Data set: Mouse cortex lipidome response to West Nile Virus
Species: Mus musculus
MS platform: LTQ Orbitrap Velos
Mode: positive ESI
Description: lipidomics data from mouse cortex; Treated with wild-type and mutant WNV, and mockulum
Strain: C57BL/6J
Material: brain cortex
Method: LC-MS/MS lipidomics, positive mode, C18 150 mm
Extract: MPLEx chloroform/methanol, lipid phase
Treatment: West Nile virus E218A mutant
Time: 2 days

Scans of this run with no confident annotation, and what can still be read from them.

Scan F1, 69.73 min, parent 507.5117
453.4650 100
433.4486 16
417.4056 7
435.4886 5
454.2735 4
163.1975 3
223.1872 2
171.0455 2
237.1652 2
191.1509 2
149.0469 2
Ion formula probably C34H67O2+. This scan alone may not settle the call.
Peak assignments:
- 453.4650 = C30H61O2+ (C4H6 lost)

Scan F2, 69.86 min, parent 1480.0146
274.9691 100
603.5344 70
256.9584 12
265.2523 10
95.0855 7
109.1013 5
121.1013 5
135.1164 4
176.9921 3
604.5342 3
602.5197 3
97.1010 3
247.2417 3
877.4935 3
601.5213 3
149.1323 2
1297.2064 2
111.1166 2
Ion C81H150NaO17P2+, likely [M+Na]+ of C81H150O17P2; structure open. Likely class: Glycerophospholipids.
Peak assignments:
- 274.9691 = C3H10NaO9P2+
- 265.2523 = C18H33O+
- 256.9584 = C3H8NaO8P2+
- 121.1013 = C9H13+
- 109.1013 = C8H13+
- 95.0855 = C7H11+

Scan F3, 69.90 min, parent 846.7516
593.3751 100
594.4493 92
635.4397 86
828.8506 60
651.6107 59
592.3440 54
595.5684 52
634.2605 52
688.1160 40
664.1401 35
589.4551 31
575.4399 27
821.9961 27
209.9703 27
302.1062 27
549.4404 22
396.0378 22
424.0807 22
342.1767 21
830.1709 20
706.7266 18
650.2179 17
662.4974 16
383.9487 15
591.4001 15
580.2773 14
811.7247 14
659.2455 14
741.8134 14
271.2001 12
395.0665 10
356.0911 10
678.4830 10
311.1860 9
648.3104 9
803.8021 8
Ion formula probably C53H100NO6+.

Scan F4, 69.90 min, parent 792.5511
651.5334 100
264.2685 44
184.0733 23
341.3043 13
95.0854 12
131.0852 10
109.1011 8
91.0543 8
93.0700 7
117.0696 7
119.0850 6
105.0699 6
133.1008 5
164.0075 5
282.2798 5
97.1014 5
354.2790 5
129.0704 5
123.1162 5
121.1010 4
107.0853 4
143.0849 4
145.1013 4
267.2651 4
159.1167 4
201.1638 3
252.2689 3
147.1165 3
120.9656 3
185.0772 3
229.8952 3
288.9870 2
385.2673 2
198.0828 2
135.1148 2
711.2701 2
The ion is C45H79NO8P+.

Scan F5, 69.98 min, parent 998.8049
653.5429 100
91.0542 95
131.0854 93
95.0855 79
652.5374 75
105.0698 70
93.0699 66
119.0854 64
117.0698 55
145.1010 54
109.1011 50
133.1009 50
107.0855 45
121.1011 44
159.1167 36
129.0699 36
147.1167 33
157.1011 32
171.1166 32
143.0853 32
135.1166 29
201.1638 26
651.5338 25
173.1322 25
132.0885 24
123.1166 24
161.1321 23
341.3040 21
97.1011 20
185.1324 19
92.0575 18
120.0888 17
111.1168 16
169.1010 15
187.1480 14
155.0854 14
Ion formula probably C65H106NO6+. Likely class: Glycerolipids. The selected precursor is its M+2 isotope peak.

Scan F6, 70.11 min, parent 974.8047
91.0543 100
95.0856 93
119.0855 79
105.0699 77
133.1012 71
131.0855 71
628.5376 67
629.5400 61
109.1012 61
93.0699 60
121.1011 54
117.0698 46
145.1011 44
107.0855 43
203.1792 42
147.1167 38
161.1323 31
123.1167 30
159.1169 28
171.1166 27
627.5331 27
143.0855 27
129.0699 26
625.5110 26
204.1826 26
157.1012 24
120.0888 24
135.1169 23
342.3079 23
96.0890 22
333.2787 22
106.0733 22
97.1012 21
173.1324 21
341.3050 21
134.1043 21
The ion is C63H106NO6+. Likely class: Glycerolipids. The selected precursor is its M+2 isotope peak.

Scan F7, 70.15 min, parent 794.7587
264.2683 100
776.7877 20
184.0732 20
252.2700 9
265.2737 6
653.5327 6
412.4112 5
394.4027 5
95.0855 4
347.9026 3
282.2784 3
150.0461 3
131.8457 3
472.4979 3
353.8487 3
Ion C50H100NO5+, likely [M+H]+ of C50H99NO5; structure open.
Peak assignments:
- 394.4027 = C26H52NO+
- 264.2683 = C18H34N+
- 184.0732 = C9H12O4+•
Chance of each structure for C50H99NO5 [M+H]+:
- 0.17 CCCCCCCCCCCCCC=CC(O)C(CO)NC(=O)CCCCCCCCCCCCCCCOCCCCCCCCCCCCCCCCO
- 0.04 CCCCCCCCCCCCCC=CC(O)C(CO)NC(=O)CCCCCCCCCCCCCCCCCCCCCCCCCCCCCOCCO (in silico)
- 0.79 other

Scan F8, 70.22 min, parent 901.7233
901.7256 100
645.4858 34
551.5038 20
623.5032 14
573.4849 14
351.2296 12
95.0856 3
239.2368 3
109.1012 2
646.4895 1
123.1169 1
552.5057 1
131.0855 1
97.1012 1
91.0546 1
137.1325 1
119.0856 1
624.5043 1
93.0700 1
Ion formula probably C57H98NaO6+.
Peak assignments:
- 901.7256 = C57H98NaO6+ (precursor)
- 645.4858 = C41H66NaO4+
- 551.5038 = C35H67O4+
- 351.2296 = C22H32NaO2+
- 239.2368 = C16H31O+
- 123.1169 = C9H15+
- 109.1012 = C8H13+
- 95.0856 = C7H11+

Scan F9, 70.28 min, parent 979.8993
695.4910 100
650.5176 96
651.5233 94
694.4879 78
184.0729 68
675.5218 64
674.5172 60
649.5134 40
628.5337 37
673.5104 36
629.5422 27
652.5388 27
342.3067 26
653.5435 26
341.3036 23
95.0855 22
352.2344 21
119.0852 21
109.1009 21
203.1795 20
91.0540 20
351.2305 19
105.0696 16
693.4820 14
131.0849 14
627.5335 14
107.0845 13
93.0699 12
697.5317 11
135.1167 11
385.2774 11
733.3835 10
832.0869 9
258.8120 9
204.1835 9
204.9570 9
By mass alone: 135.1167 C10H15+, 131.0849 C10H11+, 119.0852 C9H11+, 109.1009 C8H13+, 105.0696 C8H9+, 95.0855 C7H11+, 93.0699 C7H9+, 91.0540 C7H7+.

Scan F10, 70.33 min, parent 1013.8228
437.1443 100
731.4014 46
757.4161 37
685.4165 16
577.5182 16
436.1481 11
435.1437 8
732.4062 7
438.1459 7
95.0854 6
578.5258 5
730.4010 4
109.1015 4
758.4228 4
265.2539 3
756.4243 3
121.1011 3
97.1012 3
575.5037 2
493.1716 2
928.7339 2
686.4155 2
Ion formula probably C65H109N2O6+. Another ion of the same compound would help confirm this.

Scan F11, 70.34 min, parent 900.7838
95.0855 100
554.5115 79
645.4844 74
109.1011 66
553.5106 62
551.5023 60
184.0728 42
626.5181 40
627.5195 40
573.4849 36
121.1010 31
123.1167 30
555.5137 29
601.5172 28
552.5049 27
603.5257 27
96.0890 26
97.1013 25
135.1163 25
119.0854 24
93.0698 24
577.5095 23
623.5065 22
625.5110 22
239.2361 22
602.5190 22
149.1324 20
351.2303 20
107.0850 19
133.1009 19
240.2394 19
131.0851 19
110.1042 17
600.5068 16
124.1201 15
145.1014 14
By mass alone: 149.1324 C11H17+, 145.1014 C11H13+, 135.1163 C10H15+, 133.1009 C10H13+, 131.0851 C10H11+, 123.1167 C9H15+, 121.1010 C9H13+, 119.0854 C9H11+, 109.1011 C8H13+, 107.0850 C8H11+, 97.1013 C7H13+, 95.0855 C7H11+, 93.0698 C7H9+.

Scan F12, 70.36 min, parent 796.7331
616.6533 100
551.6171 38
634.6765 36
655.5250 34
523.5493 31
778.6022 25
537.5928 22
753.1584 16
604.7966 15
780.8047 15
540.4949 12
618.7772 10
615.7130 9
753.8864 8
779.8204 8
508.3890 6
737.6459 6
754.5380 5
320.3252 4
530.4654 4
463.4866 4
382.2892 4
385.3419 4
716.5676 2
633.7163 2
Ion formula probably C49H98NO6+. This scan alone may not settle the call.

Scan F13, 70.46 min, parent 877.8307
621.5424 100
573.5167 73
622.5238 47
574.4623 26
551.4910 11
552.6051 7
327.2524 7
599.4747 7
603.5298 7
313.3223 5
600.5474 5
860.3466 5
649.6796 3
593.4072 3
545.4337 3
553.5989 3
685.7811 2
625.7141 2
Ion formula probably C55H109N2O5+. Another ion of the same compound would help confirm this.

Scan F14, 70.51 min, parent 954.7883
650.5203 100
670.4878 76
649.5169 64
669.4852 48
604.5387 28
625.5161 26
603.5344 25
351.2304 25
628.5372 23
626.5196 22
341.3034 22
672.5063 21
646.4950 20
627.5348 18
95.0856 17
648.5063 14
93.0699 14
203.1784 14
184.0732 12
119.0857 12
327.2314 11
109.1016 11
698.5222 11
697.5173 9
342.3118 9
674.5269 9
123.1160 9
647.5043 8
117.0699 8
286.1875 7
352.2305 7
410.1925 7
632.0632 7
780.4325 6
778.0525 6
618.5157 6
Ion formula probably C63H104NO5+. Another ion of the same compound would help confirm this.
Peak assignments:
- 697.5173 = C47H69O4+
- 669.4852 = C45H65O4+
- 649.5169 = C43H69O4+
- 647.5043 = C43H67O4+
- 646.4950 = C43H66O4+•
- 627.5348 = C41H71O4+
- 625.5161 = C41H69O4+
- 603.5344 = C39H71O4+
- 351.2304 = C24H31O2+
- 341.3034 = C21H41O3+
- 327.2314 = C22H31O2+
- 203.1784 = C15H23+
- 184.0732 = C9H12O4+•
- 123.1160 = C9H15+
- 119.0857 = C9H11+
- 117.0699 = C9H9+
- 109.1016 = C8H13+
- 95.0856 = C7H11+
- 93.0699 = C7H9+

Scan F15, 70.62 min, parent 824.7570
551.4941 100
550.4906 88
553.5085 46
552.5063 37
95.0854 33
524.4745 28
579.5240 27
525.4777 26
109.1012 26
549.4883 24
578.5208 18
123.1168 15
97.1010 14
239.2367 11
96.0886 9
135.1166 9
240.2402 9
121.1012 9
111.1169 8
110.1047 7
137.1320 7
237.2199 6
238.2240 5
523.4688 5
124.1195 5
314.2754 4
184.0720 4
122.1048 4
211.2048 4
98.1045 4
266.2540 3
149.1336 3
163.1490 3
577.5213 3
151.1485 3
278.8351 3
By mass alone: 137.1320 C10H17+, 135.1166 C10H15+, 123.1168 C9H15+, 121.1012 C9H13+, 111.1169 C8H15+, 109.1012 C8H13+, 97.1010 C7H13+, 95.0854 C7H11+.
